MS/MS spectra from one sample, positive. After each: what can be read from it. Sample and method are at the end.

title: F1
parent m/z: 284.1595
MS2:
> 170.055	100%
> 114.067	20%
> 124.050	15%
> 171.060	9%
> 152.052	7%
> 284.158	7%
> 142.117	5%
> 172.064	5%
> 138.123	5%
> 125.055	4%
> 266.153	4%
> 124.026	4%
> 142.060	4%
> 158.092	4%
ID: Ranked ion formulas (unconfirmed): C13H22N3O4+ (score 0.86, explains 56%). If right, neutral C13H21N3O4, [M+H]+. Under C13H22N3O4+: main product ions: 170.055 C6H8N3O3+, 124.050 C5H6N3O+, 114.067 C4H8N3O+. Retention time: 174 s.

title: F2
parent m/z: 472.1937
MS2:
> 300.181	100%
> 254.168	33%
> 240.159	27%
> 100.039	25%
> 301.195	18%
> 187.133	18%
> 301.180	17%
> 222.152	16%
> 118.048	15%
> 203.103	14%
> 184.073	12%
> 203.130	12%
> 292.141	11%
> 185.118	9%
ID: Fragments with one fitting formula: 100.039 C4H6NO2+. Retention time: 182 s.

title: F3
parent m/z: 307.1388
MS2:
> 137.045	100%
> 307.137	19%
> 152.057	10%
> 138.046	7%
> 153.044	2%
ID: Ion formula probably C14H19N4O4+. Retention time: 204 s.
Ranked candidates for C14H18N4O4 [M+H]+: 10% CCCC(=O)C(O)C1CCC(n2cnc3c(=O)[nH]cnc32)O1; 4% CCCC(=O)OCC1CCC(n2cnc3c(=O)[nH]cnc32)O1; 86% other
Fragment ions: 307.137 C14H19N4O4+ precursor; 152.057 C7H8N2O2+•; 137.045 C5H5N4O+

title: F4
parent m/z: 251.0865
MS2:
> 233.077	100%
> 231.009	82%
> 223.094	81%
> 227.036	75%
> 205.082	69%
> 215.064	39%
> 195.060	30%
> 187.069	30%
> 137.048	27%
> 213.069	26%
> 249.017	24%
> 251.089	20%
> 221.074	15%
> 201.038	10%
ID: Precursor loses 2 H2O to 215.064, CH2O2 to 205.082. Retention time: 206 s.

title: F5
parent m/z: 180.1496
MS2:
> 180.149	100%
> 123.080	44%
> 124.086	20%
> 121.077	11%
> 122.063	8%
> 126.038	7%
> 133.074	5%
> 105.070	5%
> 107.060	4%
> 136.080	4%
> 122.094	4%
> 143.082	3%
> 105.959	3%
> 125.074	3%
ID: Ion C10H18N3+, likely [M+H]+ of C10H17N3; structure open. Retention time: 242 s.
Fragment ions: 180.149 C10H18N3+ precursor; 124.086 C6H10N3+ (loss of C4H8); 123.080 C6H9N3+•; 107.060 C6H7N2+ (loss of C4H11N); 105.070 C8H9+ (loss of C2H9N3)

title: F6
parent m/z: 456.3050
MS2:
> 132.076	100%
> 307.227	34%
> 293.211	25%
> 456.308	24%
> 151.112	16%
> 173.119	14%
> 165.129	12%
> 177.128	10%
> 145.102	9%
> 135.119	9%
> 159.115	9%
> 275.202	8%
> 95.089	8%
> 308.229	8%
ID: Fragments with one fitting formula: 151.112 C10H15O+. Retention time: 282 s.

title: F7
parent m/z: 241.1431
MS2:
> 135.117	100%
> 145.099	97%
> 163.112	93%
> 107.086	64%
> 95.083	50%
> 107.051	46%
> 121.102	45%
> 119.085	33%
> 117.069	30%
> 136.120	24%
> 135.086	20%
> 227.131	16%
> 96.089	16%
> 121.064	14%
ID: Ion formula probably C13H21O4+. Retention time: 289 s.
Fragment ions: 163.112 C11H15O+ (loss of C2H6O3); 135.117 C10H15+; 121.102 C9H13+; 121.064 C8H9O+; 119.085 C9H11+; 117.069 C9H9+; 107.086 C8H11+

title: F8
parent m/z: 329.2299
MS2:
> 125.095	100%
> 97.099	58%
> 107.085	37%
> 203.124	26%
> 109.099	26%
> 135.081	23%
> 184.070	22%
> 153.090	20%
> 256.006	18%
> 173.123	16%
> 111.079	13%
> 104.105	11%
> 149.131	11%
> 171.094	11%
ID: Ion formula probably C18H33O5+. Retention time: 389 s.
Fragment ions: 153.090 C9H13O2+; 149.131 C11H17+; 135.081 C9H11O+; 125.095 C8H13O+; 111.079 C7H11O+; 107.085 C8H11+

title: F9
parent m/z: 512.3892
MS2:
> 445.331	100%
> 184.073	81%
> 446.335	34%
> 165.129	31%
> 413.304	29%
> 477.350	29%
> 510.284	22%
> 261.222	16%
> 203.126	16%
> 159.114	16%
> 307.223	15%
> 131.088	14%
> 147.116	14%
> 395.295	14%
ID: Precursor loses H2O + NH3 to 477.350. Fragments with one fitting formula: 147.116 C11H15+. Retention time: 431 s.

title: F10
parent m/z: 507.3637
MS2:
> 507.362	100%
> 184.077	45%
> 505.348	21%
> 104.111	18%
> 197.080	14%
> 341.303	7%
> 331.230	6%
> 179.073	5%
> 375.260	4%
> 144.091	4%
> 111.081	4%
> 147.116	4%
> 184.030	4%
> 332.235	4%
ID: Fragments with one fitting formula: 147.116 C11H15+, 111.081 C7H11O+. Retention time: 446 s.

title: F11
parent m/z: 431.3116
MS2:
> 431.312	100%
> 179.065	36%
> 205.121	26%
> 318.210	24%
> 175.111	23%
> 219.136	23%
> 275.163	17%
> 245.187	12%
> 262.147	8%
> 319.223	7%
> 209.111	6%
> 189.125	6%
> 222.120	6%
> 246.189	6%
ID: Ion formula probably C27H43O4+. The call may need more than this one scan. Retention time: 471 s.

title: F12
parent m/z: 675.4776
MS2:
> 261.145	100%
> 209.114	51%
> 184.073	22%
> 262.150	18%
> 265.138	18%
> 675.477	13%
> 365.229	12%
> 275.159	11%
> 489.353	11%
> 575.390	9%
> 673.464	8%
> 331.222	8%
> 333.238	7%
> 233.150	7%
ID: Ion formula probably C38H68NaO8+. Retention time: 494 s.
Fragment ions: 675.477 C38H68NaO8+ precursor; 575.390 C32H56NaO7+; 333.238 C19H34NaO3+; 331.222 C19H32NaO3+; 275.159 C15H24NaO3+; 261.145 C14H22NaO3+; 233.150 C13H22NaO2+; 209.114 C10H18NaO3+; 184.073 C9H12O4+•

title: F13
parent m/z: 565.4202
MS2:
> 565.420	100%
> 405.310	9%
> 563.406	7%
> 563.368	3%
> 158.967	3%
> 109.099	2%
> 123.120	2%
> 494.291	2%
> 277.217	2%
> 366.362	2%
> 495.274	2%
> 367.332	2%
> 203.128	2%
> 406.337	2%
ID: Ion formula probably C35H58NaO4+. Another ion of the same compound would help confirm this. Retention time: 537 s.
Fragment ions: 565.420 C35H58NaO4+ precursor; 405.310 C27H42NaO+; 277.217 C18H29O2+; 203.128 C10H19O4+

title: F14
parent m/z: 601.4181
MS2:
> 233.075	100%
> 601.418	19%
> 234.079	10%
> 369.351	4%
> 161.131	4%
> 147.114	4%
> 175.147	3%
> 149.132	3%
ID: Ranked ion formulas (unconfirmed): C35H57N2O6+ (score 0.26, explains 88%). Retention time: 603 s.

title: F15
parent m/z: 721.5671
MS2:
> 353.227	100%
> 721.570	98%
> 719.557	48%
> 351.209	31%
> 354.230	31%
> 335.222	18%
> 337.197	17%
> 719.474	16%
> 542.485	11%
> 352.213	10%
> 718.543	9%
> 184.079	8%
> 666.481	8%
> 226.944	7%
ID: Ranked ion formulas (unconfirmed): C42H77N2O7+ (score 0.09, explains 84%). Retention time: 628 s.

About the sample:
Source given for the study: animalia
Acquired on: maXis
Preparation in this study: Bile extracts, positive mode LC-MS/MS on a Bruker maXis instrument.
Material: bile
Method: positive mode LC-MS/MS, maXis
Data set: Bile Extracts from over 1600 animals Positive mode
